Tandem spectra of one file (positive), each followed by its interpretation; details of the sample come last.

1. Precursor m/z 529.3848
mz[81.070] = 106 [C6H9+]; mz[83.086] = 173 [C6H11+]; mz[84.081] = 55 [C5H10N+]; mz[123.117] = 309 [C9H15+]; mz[140.144] = 655 [C9H18N+]; mz[156.138] = 29 [C9H18NO+]; mz[212.165] = 29 [C12H22NO2+]; mz[342.264] = 296 [C19H36NO4+]; mz[482.385] = 291; mz[529.385] = 999 [C28H53N2O7+ precursor]
Annotation: Ion formula probably C28H53N2O7+. It comes off at 510 s.

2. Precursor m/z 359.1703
mz[111.008] = 58 [C5H3O3+]; mz[129.018] = 61 [C5H5O4+]; mz[139.003] = 846; mz[153.018] = 94 [C7H5O4+]; mz[157.013] = 837 [C6H5O5+]; mz[171.029] = 999 [C7H7O5+]; mz[211.060] = 67 [C10H11O5+]; mz[267.122] = 44; mz[299.149] = 423 [C15H23O6+]
Annotation: Ion C17H27O8+, likely [M+H]+ of C17H26O8; structure open. It comes off at 513 s.

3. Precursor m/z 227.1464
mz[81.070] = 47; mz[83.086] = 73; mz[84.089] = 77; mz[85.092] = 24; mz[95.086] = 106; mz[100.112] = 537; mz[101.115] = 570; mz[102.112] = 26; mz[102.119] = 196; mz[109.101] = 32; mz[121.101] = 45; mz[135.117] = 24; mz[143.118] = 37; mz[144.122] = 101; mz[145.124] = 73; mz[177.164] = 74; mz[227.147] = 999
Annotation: The ion is C13H23OS+. A better scan would help confirm this. It comes off at 514 s.

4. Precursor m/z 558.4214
mz[99.081] = 46 [C6H11O+]; mz[115.076] = 126 [C6H11O2+]; mz[117.091] = 999 [C6H13O2+]; mz[175.133] = 398 [C9H19O3+]; mz[225.196] = 101; mz[226.200] = 56; mz[233.175] = 151 [C12H25O4+]
Annotation: Tentatively PPG (9), CC(O)COC(C)COC(C)COC(C)COC(C)COC(C)COC(C)COC(C)COC(C)CO (C27H56O10, [M+NH4]+). Class: Organooxygen compounds. It comes off at 515 s.
Ranked candidates for C27H56O10 [M+NH4]+: PPG (9), CC(O)COC(C)COC(C)COC(C)COC(C)COC(C)COC(C)COC(C)COC(C)CO 66% | none of these 34%

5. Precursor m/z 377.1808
mz[101.023] = 42 [C4H5O3+]; mz[115.075] = 999 [C6H11O2+]; mz[119.034] = 46 [C4H7O4+]; mz[129.018] = 270 [C5H5O4+]; mz[139.003] = 131; mz[143.034] = 302 [C6H7O4+]; mz[153.018] = 46 [C7H5O4+]; mz[157.013] = 90 [C6H5O5+]; mz[171.029] = 185 [C7H7O5+]; mz[185.081] = 151 [C9H13O4+]
Annotation: [M+H]+ of C17H28O9; a weak lead is CCCCOC(=O)CC(O)(CC(=O)OCCCC)C(=O)OCC(=O)OC or something close to it. Class: Carboxylic acids and derivatives. It comes off at 516 s.

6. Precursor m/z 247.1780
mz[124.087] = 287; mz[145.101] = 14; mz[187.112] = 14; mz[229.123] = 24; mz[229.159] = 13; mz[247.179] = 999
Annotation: The ion is C13H24N2NaO+. Another ion of the same compound would help confirm this. It comes off at 516 s.

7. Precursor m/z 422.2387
mz[83.086] = 129 [C6H11+]; mz[95.086] = 76 [C7H11+]; mz[111.044] = 93 [C6H7O2+]; mz[111.081] = 165 [C7H11O+]; mz[115.076] = 999 [C6H11O2+]; mz[119.086] = 61 [C9H11+]; mz[129.019] = 90 [C5H5O4+]; mz[129.055] = 64 [C6H9O3+]; mz[129.091] = 242 [C7H13O2+]; mz[135.081] = 72 [C9H11O+]; mz[139.075] = 96 [C8H11O2+]; mz[143.034] = 143 [C6H7O4+]; mz[143.071] = 99 [C7H11O3+]; mz[157.086] = 137 [C8H13O3+]; mz[171.029] = 121 [C7H7O5+]; mz[175.097] = 120 [C8H15O4+]; mz[185.081] = 144 [C9H13O4+]; mz[189.112] = 136 [C9H17O4+]; mz[217.107] = 160 [C10H17O5+]; mz[245.139] = 474 [C12H21O5+]; mz[299.126] = 59; mz[327.160] = 75; mz[359.184] = 63; mz[369.208] = 73; mz[373.161] = 69; mz[387.218] = 163; mz[405.187] = 105; mz[405.240] = 59
Annotation: Ion formula probably C19H36NO9+. It comes off at 519 s.

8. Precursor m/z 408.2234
mz[101.060] = 999 [C5H9O2+]; mz[111.044] = 53 [C6H7O2+]; mz[115.039] = 44 [C5H7O3+]; mz[115.076] = 73 [C6H11O2+]; mz[129.018] = 165 [C5H5O4+]; mz[155.071] = 52 [C8H11O3+]; mz[157.014] = 49 [C6H5O5+]; mz[185.081] = 70 [C9H13O4+]; mz[187.097] = 214 [C9H15O4+]; mz[373.204] = 74; mz[391.218] = 58
Annotation: Ion C18H34NO9+, likely [M+NH4]+ of C18H30O9; structure open. It comes off at 519 s.

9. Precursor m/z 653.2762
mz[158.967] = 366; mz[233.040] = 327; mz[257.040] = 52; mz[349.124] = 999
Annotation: Formula candidates: C29H50O12PS+, score 0.63. Top candidate: [M+H]+ of C29H49O12PS. Under C29H50O12PS+: fragments: 349.124 C15H26O5PS+, 257.040 C11H14O3PS+, 233.040 C9H14O3PS+. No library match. It comes off at 525 s.

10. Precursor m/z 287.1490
mz[107.086] = 42 [C8H11+]; mz[111.008] = 64 [C5H3O3+]; mz[129.018] = 999 [C5H5O4+]; mz[135.081] = 45 [C9H11O+]; mz[139.003] = 68; mz[147.044] = 77 [C9H7O2+]; mz[157.013] = 72 [C6H5O5+]; mz[163.076] = 53; mz[185.081] = 118 [C9H13O4+]; mz[223.112] = 78
Annotation: Ion formula probably C14H23O6+. It comes off at 525 s.

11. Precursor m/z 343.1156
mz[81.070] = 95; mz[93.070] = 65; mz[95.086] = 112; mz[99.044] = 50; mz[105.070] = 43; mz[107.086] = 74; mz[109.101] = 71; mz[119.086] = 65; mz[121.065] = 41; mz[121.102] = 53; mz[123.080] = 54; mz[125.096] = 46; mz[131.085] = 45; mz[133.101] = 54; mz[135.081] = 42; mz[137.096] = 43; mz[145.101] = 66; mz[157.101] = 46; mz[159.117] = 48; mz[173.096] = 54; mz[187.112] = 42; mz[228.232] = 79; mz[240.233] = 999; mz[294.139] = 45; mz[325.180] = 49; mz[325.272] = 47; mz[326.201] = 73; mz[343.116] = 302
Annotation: The ion is C14H24KO7+. Another ion of the same compound would help confirm this. It comes off at 526 s.

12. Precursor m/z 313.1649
mz[81.070] = 43 [C6H9+]; mz[87.044] = 44 [C4H7O2+]; mz[93.070] = 48 [C7H9+]; mz[95.086] = 54 [C7H11+]; mz[107.086] = 46 [C8H11+]; mz[109.101] = 40 [C8H13+]; mz[111.044] = 493 [C6H7O2+]; mz[113.023] = 59 [C5H5O3+]; mz[121.101] = 53 [C9H13+]; mz[133.101] = 47 [C10H13+]; mz[139.003] = 152; mz[155.034] = 505 [C7H7O4+]; mz[157.014] = 306 [C6H5O5+]; mz[157.050] = 505 [C7H9O4+]; mz[175.112] = 43 [C12H15O+]; mz[183.029] = 999 [C8H7O5+]; mz[186.106] = 594; mz[201.040] = 379 [C8H9O6+]; mz[203.107] = 48 [C13H15O2+]; mz[213.111] = 129 [C11H17O4+]; mz[235.132] = 43 [C14H19O3+]; mz[257.102] = 205 [C12H17O6+]; mz[268.185] = 107; mz[313.169] = 187
Annotation: Ion C16H25O6+, likely [M+H]+ of C16H24O6; structure open. It comes off at 526 s.

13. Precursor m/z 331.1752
mz[111.044] = 390 [C6H7O2+]; mz[113.023] = 45 [C5H5O3+]; mz[139.003] = 183; mz[155.034] = 405 [C7H7O4+]; mz[157.013] = 348 [C6H5O5+]; mz[157.050] = 437 [C7H9O4+]; mz[183.029] = 999; mz[201.039] = 440 [C8H9O6+]; mz[213.112] = 118 [C11H17O4+]; mz[229.134] = 230; mz[257.102] = 399 [C12H17O6+]; mz[257.128] = 57; mz[271.143] = 59; mz[299.137] = 40; mz[303.170] = 111; mz[313.165] = 556 [C16H25O6+]
Annotation: Ion C16H27O7+, likely [M+H]+ of C16H26O7; structure open. It comes off at 526 s.

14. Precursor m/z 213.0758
mz[95.086] = 66 [C7H11+]; mz[111.008] = 225 [C5H3O3+]; mz[129.018] = 44 [C5H5O4+]; mz[135.117] = 44; mz[139.003] = 999; mz[157.013] = 572 [C6H5O5+]
Annotation: Ion C10H13O5+, likely [M+H]+ of C10H12O5; structure open. It comes off at 527 s.
Ranked candidates for C10H12O5 [M+H]+: butyl 2-(2,5-dioxofuran-3-yl)acetate, CCCCOC(=O)CC1=CC(=O)OC1=O 8% | 5-butoxycarbonylfuran-2-carboxylic acid, CCCCOC(=O)c1ccc(C(=O)O)o1 4% | CC(C)COC(=O)C=C1C=C(O)C(=O)O1 4% | none of these 84%

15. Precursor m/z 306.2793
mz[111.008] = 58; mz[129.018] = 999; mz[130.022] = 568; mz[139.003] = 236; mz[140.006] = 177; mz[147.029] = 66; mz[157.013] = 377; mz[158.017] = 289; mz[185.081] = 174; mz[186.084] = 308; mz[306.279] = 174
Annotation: The ion is C20H36NO+. A better scan would help confirm this. Some main peaks are unassigned, so the spectrum may be mixed. It comes off at 527 s.

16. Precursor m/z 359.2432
mz[81.070] = 188 [C6H9+]; mz[83.086] = 999 [C6H11+]; mz[101.096] = 783 [C6H13O+]; mz[109.065] = 77 [C7H9O+]; mz[127.076] = 89 [C7H11O2+]; mz[155.070] = 368 [C8H11O3+]; mz[226.217] = 998; mz[255.159] = 45 [C14H23O4+]; mz[341.235] = 78
Annotation: Ion C19H35O6+, likely [M+H]+ of C19H34O6; structure open. It comes off at 529 s.

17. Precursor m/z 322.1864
mz[111.008] = 49 [C5H3O3+]; mz[129.018] = 999 [C5H5O4+]; mz[139.003] = 153; mz[147.029] = 77 [C5H7O5+]; mz[157.013] = 354 [C6H5O5+]; mz[185.081] = 608; mz[203.091] = 73 [C9H15O5+]; mz[213.076] = 55; mz[231.086] = 50; mz[259.153] = 75
Annotation: [M+NH4]+ of C14H24O7; a weak lead is 1,3-Dibutyl citrate, CCCCOC(=O)CC(O)(CC(=O)OCCCC)C(=O)O or something close to it. Class: Carboxylic acids and derivatives. It comes off at 531 s.
Ranked candidates for C14H24O7 [M+NH4]+: 1,3-Dibutyl citrate, CCCCOC(=O)CC(O)(CC(=O)OCCCC)C(=O)O 28% | 5-butoxy-3-butoxycarbonyl-3-hydroxy-5-oxopentanoic acid, CCCCOC(=O)CC(O)(CC(=O)O)C(=O)OCCCC 9% | none of these 63%

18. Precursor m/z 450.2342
mz[115.075] = 999 [C6H11O2+]; mz[129.018] = 246 [C5H5O4+]; mz[139.003] = 61; mz[157.013] = 106 [C6H5O5+]; mz[185.081] = 116 [C9H13O4+]; mz[285.134] = 102 [C14H21O6+]; mz[355.176] = 114 [C18H27O7+]
Annotation: Ion formula probably C20H36NO10+. Another ion of the same compound would help confirm this. It comes off at 533 s.

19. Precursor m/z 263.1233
mz[77.006] = 302 [C2H5OS+]; mz[79.054] = 171 [C6H7+]; mz[81.070] = 709 [C6H9+]; mz[83.086] = 128 [C6H11+]; mz[93.070] = 328 [C7H9+]; mz[95.086] = 975 [C7H11+]; mz[97.101] = 75 [C7H13+]; mz[103.021] = 198 [C4H7OS+]; mz[105.070] = 75 [C8H9+]; mz[107.086] = 437 [C8H11+]; mz[109.101] = 341 [C8H13+]; mz[115.031] = 73 [C6H8Cl+]; mz[117.037] = 404 [C5H9OS+]; mz[119.053] = 131 [C5H11OS+]; mz[119.086] = 89 [C9H11+]; mz[121.101] = 617 [C9H13+]; mz[123.117] = 154 [C9H15+]; mz[129.047] = 110 [C7H10Cl+]; mz[135.117] = 289 [C10H15+]; mz[137.133] = 314 [C10H17+]; mz[143.062] = 232 [C8H12Cl+]; mz[149.133] = 77 [C11H17+]; mz[157.078] = 140 [C9H14Cl+]; mz[177.164] = 850 [C13H21+]; mz[203.107] = 88; mz[227.147] = 732 [C13H23OS+]; mz[245.154] = 110; mz[263.123] = 999 [C13H24ClOS+ precursor]
Annotation: Ion formula probably C13H24ClOS+. It comes off at 533 s.

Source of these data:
Source given for the study: environmental samples
MS platform: Q Exactive
Study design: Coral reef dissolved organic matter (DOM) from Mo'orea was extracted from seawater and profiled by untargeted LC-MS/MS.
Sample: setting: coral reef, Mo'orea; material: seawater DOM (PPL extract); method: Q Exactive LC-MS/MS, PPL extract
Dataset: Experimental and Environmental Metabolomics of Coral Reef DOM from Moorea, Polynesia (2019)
